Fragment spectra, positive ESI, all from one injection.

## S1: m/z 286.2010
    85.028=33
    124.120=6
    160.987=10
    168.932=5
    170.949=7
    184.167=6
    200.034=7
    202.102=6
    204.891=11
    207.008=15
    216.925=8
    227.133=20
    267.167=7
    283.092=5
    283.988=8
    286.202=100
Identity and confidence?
Ion formula C15H28NO4+; adduct and structure open. A better scan would help confirm this. Retention time: 2.9 min.

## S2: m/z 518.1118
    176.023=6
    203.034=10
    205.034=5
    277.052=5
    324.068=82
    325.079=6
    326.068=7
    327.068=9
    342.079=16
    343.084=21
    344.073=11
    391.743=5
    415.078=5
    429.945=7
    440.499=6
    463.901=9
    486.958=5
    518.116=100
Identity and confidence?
Neutral losses: C6H8O6 to 342.079. [M+H]+ of C24H21ClFN3O7; a weak lead is 1-hydroxymidazolam beta-glucuronide, O=C(O)C1OC(OCc2ncc3n2-c2ccc(Cl)cc2C(c2ccccc2F)=NC3)C(O)C(O)C1O or something close to it. Class: Benzodiazepines. Confidence 0.60. Retention time: 2.8 min.
Candidates for C24H21ClFN3O7 [M+H]+, with the chance of each: 1-hydroxymidazolam beta-glucuronide, O=C(O)C1OC(OCc2ncc3n2-c2ccc(Cl)cc2C(c2ccccc2F)=NC3)C(O)C(O)C1O, p=0.60; 4-hydroxymidazolam beta-glucuronide, Cc1ncc2n1-c1ccc(Cl)cc1C(c1ccccc1F)=NC2OC1OC(C(=O)O)C(O)C(O)C1O, p=0.05; other, p=0.35

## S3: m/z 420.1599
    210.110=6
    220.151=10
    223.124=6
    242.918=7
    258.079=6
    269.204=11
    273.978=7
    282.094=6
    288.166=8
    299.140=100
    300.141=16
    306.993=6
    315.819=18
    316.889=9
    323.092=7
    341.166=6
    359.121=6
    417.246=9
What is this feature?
Ion C20H26N3O5S+, likely [M+H]+ of C20H25N3O5S; structure open. A better scan would help confirm this. Confidence 0.72. Retention time: 3.0 min.

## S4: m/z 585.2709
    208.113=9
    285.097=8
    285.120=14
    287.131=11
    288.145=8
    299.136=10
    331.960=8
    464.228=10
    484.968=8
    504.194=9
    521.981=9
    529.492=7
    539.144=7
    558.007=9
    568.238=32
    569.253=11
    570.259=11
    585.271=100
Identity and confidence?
Ion formula probably C33H37N4O6+. Class: Tetrapyrroles and derivatives. A better scan would help confirm this. Confidence 0.82. Retention time: 2.9 min.

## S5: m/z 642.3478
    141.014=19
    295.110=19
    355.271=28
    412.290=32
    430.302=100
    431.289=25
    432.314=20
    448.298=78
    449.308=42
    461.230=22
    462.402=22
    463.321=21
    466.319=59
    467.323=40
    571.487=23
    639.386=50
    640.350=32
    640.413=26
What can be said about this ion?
Neutral losses: C6H8O6 to 466.319. Ion formula probably C32H52NO12+. A better scan would help confirm this. Confidence 0.72. Retention time: 3.2 min.
Candidates for C32H51NO12 [M+H]+, with the chance of each: CC(CCC(=O)NCC(=O)O)C1CCC2C3C(O)CC4CC(OC5OC(C(=O)O)C(O)C(O)C5O)CCC4(C)C3CC(O)C12C, p=0.25; CC(CCC(=O)NCC(=O)O)C1CCC2C3CCC4CC(OC5OC(C(=O)O)C(O)C(O)C5O)CC(O)C4(C)C3CC(O)C12C, p=0.03; other, p=0.72

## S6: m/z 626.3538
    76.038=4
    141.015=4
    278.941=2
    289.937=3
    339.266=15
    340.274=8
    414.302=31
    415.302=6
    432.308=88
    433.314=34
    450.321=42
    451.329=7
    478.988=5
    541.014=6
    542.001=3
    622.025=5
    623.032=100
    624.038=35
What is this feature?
Neutral losses: C6H8O6 to 450.321. Assigned ions: 450.321 C26H44NO5+, 432.308 C26H42NO4+. Ion C32H52NO11+, likely [M+H]+ of C32H51NO11; structure open. Class: Steroids and steroid derivatives. Confidence 0.98. Retention time: 3.4 min.
Candidates for C32H51NO11 [M+H]+, with the chance of each: Glycochenodeoxycholic acid 3-glucuronide, CC(CCC(=O)NCC(=O)O)C1CCC2C3C(O)CC4CC(OC5OC(C(=O)O)C(O)C(O)C5O)CCC4(C)C3CCC12C, p=0.24; CC(CCC(=O)NCC(=O)O)C1CCC2C3CCC4CC(OC5OC(C(=O)O)C(O)C(O)C5O)CCC4(C)C3CC(O)C12C (in silico), p=0.05; other, p=0.71

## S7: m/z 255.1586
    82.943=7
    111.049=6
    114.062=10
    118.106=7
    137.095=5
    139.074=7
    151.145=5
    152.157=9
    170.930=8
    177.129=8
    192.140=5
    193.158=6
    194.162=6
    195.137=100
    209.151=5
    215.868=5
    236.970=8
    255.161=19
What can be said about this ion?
Neutral losses: C2H4O2 to 195.137. Ion C14H23O4+, likely [M+H]+ of C14H22O4; structure open. A better scan would help confirm this. Confidence 0.85. Retention time: 3.6 min.

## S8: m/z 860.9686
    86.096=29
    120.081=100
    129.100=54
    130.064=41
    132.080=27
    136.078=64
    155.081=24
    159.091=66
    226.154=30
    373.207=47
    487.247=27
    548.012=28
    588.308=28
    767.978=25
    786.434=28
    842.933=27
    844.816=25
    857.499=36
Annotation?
Small ions: 120.081 C8H10N+, 86.096 C5H12N+. Retention time: 3.2 min.

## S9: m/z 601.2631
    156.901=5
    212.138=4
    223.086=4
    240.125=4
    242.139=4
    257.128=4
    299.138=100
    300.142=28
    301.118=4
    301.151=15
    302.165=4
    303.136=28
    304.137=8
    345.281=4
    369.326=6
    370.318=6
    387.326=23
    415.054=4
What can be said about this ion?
Ion formula probably C33H37N4O7+. A better scan would help confirm this. Confidence 0.77. Retention time: 3.6 min.

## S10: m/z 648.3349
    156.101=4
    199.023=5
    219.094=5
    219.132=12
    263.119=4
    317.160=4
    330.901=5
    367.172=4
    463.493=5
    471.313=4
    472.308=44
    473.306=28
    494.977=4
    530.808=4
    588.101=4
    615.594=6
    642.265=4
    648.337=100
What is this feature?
Ion formula probably C32H51NNaO11+. A better scan would help confirm this. Confidence 0.72. Retention time: 3.4 min.

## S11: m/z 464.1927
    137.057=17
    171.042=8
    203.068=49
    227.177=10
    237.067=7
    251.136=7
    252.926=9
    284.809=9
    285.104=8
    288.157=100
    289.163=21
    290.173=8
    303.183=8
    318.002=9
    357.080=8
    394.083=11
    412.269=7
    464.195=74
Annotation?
Neutral losses: C6H8O6 to 288.157. Ion C23H30NO9+, likely [M+H]+ of C23H29NO9; structure open. Class: Organooxygen compounds. Confidence 0.88. Retention time: 3.0 min.
Candidates for C23H29NO9 [M+H]+, with the chance of each: COc1cc(C=CC=CC(=O)N2CCCCC2)ccc1OC1OC(C(=O)O)C(O)C(O)C1O (in silico), p=0.20; other, p=0.80

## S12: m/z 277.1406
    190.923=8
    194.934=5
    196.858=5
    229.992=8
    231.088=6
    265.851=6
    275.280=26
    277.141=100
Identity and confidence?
Ion formula probably C16H21O4+. A better scan would help confirm this. Retention time: 3.6 min.

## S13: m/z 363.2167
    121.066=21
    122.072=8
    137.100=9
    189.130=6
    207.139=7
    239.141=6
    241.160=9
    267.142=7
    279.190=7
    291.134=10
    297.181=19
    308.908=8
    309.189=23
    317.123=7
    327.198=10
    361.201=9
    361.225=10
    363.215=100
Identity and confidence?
Ion formula probably C21H31O5+. Retention time: 3.1 min.

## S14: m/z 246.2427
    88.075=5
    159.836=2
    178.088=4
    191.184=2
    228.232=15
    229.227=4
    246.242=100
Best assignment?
Neutral losses: H2O to 228.232. Ion formula C14H32NO2+; adduct and structure open. A better scan would help confirm this. Confidence 0.97. Retention time: 3.3 min.

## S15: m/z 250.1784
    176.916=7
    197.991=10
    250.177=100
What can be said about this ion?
Ion formula probably C15H24NO2+. A better scan would help confirm this. Retention time: 3.6 min.

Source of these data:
Species: Homo sapiens
Instrument: maXis
Title: DrugMetabolism
